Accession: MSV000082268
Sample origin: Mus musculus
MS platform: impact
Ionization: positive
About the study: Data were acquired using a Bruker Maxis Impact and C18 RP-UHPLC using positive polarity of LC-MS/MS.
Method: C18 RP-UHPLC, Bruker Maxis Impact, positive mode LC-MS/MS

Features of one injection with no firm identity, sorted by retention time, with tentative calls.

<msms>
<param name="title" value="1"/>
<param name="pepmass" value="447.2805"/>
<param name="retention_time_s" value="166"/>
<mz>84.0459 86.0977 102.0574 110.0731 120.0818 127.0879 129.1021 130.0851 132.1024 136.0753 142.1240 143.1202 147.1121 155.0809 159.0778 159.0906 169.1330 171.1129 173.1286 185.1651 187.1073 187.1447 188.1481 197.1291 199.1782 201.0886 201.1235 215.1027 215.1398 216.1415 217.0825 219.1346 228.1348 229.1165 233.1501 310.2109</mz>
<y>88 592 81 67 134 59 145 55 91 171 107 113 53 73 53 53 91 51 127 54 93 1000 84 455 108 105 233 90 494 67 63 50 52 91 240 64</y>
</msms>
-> C20H39N4O7+; most likely C20H38N4O7 as [M+H]+. No structure assigned.
Peaks: 127.0879: C6H11N2O+ | 132.1024: C6H14NO2+ | 142.1240: C8H16NO+ | 159.0778: C6H11N2O3+ | 171.1129: C8H15N2O2+ | 173.1286: C8H17N2O2+ | 185.1651: C10H21N2O+ | 187.1447: C9H19N2O2+ | 197.1291: C10H17N2O2+ | 201.0886: C8H13N2O4+ | 201.1235: C9H17N2O3+ | 215.1027: C9H15N2O4+ | 215.1398: C10H19N2O3+ | 217.0825: C8H13N2O5+ | 219.1346: C9H19N2O4+ | 228.1348: C10H18N3O3+ | 233.1501: C10H21N2O4+

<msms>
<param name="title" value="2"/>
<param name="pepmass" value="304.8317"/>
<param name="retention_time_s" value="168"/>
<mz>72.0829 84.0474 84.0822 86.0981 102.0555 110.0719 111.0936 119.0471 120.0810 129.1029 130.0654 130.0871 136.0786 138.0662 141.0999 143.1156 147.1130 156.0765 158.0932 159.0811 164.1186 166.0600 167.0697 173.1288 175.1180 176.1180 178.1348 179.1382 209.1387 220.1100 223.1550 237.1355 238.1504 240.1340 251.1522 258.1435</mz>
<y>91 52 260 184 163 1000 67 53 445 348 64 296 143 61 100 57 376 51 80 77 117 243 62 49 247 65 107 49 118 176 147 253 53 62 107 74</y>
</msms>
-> Fragments with one fitting formula: 102.0555 C4H8NO2+.

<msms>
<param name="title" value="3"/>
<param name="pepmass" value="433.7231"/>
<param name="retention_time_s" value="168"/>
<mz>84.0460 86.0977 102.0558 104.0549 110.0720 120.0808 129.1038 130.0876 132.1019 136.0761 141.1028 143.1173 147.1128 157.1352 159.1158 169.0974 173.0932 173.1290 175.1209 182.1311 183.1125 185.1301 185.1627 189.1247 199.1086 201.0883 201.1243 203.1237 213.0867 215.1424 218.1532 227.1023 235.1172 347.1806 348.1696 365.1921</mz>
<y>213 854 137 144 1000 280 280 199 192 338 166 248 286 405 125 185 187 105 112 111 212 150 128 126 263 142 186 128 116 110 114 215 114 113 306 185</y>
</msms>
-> Fragments with one fitting formula: 173.1290 C8H17N2O2+, 169.0974 C8H13N2O2+, 147.1128 C6H15N2O2+, 141.1028 C7H13N2O+, 110.0720 C5H8N3+, 102.0558 C4H8NO2+. Often a marker: 110.0720 (histidine immonium); isomers are possible.

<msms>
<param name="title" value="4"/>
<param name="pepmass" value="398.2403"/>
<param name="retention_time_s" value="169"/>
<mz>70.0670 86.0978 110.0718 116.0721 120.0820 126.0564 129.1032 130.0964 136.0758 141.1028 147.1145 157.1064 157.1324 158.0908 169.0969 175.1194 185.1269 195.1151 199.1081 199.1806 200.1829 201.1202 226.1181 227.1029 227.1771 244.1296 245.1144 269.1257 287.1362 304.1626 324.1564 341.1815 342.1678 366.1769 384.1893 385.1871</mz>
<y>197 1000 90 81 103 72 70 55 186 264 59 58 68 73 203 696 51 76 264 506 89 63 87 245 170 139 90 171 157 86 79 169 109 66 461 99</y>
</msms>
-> Fragments with one fitting formula: 141.1028 C7H13N2O+, 110.0718 C5H8N3+.

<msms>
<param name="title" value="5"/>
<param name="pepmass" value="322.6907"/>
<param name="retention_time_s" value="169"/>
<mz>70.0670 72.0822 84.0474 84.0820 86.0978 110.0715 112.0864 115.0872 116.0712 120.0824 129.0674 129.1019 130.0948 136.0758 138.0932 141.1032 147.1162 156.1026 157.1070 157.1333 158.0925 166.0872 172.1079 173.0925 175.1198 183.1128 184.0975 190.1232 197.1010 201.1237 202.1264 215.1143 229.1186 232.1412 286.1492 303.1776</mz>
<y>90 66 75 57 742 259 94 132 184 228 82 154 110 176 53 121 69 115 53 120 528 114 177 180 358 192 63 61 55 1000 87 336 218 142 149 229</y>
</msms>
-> Fragments with one fitting formula: 116.0712 C5H10NO2+, 115.0872 C5H11N2O+, 110.0715 C5H8N3+. Often a marker: 110.0715 (histidine immonium); isomers are possible.

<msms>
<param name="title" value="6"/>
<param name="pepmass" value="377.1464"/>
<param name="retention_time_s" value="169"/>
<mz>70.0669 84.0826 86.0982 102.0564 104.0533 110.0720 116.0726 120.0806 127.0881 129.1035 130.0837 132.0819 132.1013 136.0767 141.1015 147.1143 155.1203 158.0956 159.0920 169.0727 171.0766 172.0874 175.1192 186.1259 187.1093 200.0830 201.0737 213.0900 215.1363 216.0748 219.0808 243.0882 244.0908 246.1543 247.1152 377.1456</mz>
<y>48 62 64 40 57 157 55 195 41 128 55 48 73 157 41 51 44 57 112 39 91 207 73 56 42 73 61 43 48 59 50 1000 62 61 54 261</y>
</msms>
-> Likely Riboflavin, Cc1cc2nc3c(=O)[nH]c(=O)nc-3n(CC(O)C(O)C(O)CO)c2cc1C (C17H20N4O6, [M+H]+). Likely class: Pteridines and derivatives.
Candidates for C17H20N4O6 [M+H]+, with the chance of each: Riboflavin, Cc1cc2nc3c(=O)[nH]c(=O)nc-3n(CC(O)C(O)C(O)CO)c2cc1C (0.84) | none of these (0.16)
Peaks: 110.0720: C5H8N3+ | 132.0819: C9H10N+ | 159.0920: C10H11N2+ | 171.0766: C7H11N2O3+ | 172.0874: C10H10N3+ | 175.1192: C6H15N4O2+ | 187.1093: C8H15N2O3+ | 200.0830: C11H10N3O+ | 243.0882: C12H11N4O2+ (*n1c2nc(=O)[nH]c(=O)c-2nc2cc(C)c(C)cc21) | 377.1456: precursor

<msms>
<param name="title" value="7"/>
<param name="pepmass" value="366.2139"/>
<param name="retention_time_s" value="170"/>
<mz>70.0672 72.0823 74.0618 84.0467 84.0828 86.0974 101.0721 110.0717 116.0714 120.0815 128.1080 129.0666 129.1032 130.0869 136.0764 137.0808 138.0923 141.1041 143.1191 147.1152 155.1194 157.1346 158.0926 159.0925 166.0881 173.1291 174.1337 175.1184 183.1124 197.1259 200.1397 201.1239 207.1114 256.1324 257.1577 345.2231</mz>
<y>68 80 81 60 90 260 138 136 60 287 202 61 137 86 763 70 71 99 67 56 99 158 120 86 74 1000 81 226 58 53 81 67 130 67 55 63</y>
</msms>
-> Best ion formula, uncertain: C17H28N5O4+.
Peaks: 86.0974: C5H12N+ | 101.0721: C4H9N2O+ | 110.0717: C5H8N3+ | 116.0714: C5H10NO2+ | 128.1080: C7H14NO+ | 129.0666: C5H9N2O2+ | 130.0869: C6H12NO2+ | 138.0923: C8H12NO+ | 143.1191: C7H15N2O+ | 157.1346: C8H17N2O+ | 158.0926: C6H12N3O2+ | 159.0925: C10H11N2+ | 173.1291: C8H17N2O2+ | 197.1259: C5H17N4O4+ | 200.1397: C9H18N3O2+ | 201.1239: C9H17N2O3+ | 207.1114: C9H13N5O+•

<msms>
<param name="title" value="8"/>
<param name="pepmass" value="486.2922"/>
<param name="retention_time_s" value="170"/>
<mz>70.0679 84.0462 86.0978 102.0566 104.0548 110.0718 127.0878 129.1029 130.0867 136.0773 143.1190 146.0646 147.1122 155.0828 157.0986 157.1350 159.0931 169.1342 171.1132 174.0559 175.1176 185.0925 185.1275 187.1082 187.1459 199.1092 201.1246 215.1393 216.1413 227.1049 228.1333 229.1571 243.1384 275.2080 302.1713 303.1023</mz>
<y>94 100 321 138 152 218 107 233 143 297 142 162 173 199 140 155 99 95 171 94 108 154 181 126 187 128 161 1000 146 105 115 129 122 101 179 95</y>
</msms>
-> C22H40N5O7+; most likely C22H39N5O7 as [M+H]+. No structure assigned. Likely class: Polypeptides. A better scan would help confirm this.
Candidates for C22H39N5O7 [M+H]+, with the chance of each: CC(C)CC(N)C(=O)NC(C)C(=O)NC(CO)C(=O)N1CCCC1C(=O)NC(C(=O)O)C(C)C (in silico) (0.07) | CC(C)CC(NC(=O)C(C)N)C(=O)NC(CO)C(=O)N1CCCC1C(=O)NC(C(=O)O)C(C)C (in silico) (0.03) | none of these (0.90)
Peaks: 110.0718: C5H8N3+ | 127.0878: C6H11N2O+ | 130.0867: C6H12NO2+ | 143.1190: C7H15N2O+ | 155.0828: C7H11N2O2+ | 157.0986: C7H13N2O2+ | 157.1350: C8H17N2O+ | 159.0931: C10H11N2+ | 169.1342: C9H17N2O+ | 171.1132: C8H15N2O2+ | 174.0559: C10H8NO2+ | 185.0925: C8H13N2O3+ | 187.1082: C8H15N2O3+ | 199.1092: C9H15N2O3+ | 201.1246: C9H17N2O3+ | 215.1393: C10H19N2O3+ | 229.1571: C14H19N3+• | 243.1384: C16H19O2+ | 275.2080: C12H27N4O3+ | 302.1713: C13H24N3O5+

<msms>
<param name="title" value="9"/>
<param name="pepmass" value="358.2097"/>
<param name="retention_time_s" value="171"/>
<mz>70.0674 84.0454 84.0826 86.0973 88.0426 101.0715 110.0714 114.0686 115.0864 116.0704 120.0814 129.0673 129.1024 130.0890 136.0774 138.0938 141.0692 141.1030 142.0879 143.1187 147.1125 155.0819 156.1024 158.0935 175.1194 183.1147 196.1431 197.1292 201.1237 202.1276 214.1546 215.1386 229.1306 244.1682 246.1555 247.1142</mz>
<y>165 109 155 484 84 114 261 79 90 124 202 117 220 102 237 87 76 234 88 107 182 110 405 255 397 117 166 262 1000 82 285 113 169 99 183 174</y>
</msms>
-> Fragments with one fitting formula: 156.1024 C8H14NO2+, 155.0819 C7H11N2O2+, 143.1187 C7H15N2O+, 141.1030 C7H13N2O+, 116.0704 C5H10NO2+, 115.0864 C5H11N2O+, 110.0714 C5H8N3+, 101.0715 C4H9N2O+, 86.0973 C5H12N+. Often a marker: 110.0714 (histidine immonium), 86.0973 (leucine or isoleucine immonium); isomers are possible.

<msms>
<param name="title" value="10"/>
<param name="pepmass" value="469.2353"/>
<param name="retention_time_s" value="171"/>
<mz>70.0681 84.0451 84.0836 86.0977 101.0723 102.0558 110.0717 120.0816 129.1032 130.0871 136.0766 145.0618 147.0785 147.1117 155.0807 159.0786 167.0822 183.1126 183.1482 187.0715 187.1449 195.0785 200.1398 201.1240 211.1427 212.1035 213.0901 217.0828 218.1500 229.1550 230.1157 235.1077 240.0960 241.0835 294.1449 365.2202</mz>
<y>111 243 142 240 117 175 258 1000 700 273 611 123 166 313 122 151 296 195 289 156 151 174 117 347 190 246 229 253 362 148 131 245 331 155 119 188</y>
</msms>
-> Fragments with one fitting formula: 167.0822 C8H11N2O2+, 130.0871 C6H12NO2+, 110.0717 C5H8N3+, 102.0558 C4H8NO2+, 84.0451 C4H6NO+. Often a marker: 110.0717 (histidine immonium), 84.0451 (glutamate or glutamine fragment); isomers are possible.

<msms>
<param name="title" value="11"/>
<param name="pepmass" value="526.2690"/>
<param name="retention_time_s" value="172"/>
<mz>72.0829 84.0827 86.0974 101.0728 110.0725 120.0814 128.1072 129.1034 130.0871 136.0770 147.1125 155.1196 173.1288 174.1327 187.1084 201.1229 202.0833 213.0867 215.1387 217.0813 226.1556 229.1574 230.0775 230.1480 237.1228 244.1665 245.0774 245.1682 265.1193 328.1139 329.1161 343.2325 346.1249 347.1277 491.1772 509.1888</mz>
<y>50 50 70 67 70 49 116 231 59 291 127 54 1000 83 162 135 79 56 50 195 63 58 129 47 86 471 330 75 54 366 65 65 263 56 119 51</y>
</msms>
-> Fragments with one fitting formula: 173.1288 C8H17N2O2+, 130.0871 C6H12NO2+, 128.1072 C7H14NO+.

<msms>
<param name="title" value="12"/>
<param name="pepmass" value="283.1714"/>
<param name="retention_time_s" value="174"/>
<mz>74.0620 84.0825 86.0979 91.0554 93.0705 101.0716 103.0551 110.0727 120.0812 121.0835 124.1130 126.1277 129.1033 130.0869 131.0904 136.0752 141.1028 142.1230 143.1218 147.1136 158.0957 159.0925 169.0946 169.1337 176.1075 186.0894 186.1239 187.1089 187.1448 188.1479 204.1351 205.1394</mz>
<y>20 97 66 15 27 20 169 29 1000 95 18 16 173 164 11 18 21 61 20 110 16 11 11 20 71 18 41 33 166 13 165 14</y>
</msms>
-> Fragments with one fitting formula: 147.1136 C6H15N2O2+, 103.0551 C8H7+.

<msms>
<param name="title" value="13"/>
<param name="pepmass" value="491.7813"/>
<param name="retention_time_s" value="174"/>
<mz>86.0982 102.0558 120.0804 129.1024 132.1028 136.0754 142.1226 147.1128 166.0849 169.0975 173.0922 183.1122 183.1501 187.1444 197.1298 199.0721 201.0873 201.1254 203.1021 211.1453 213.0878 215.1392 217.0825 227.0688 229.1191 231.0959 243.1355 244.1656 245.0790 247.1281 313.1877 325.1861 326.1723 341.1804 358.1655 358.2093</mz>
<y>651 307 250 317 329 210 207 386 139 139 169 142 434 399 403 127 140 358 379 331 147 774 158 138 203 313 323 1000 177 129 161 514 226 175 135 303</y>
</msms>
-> Fragments with one fitting formula: 173.0922 C7H13N2O3+, 169.0975 C8H13N2O2+, 147.1128 C6H15N2O2+, 132.1028 C6H14NO2+, 102.0558 C4H8NO2+.

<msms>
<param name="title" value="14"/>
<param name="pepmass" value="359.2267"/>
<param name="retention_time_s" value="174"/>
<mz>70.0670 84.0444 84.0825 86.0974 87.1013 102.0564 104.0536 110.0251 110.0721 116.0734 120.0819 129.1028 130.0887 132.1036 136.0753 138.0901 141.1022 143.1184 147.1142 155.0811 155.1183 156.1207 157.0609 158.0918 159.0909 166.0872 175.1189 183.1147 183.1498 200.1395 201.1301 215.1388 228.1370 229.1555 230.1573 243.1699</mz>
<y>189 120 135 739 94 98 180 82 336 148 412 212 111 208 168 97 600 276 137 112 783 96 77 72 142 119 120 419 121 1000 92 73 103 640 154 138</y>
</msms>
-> Fragments with one fitting formula: 157.0609 C6H9N2O3+, 155.1183 C8H15N2O+, 143.1184 C7H15N2O+, 84.0444 C4H6NO+.

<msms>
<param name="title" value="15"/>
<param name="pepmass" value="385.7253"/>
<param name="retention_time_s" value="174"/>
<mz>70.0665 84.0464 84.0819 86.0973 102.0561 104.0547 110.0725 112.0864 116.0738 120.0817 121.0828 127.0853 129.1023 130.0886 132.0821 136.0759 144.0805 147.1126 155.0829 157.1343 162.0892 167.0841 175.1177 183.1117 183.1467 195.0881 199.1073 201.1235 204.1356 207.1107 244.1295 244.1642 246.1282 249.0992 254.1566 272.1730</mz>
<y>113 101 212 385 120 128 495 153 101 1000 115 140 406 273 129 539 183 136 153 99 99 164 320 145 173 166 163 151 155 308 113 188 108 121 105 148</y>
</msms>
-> Fragments with one fitting formula: 157.1343 C8H17N2O+, 86.0973 C5H12N+. Often a marker: 86.0973 (leucine or isoleucine immonium); isomers are possible.
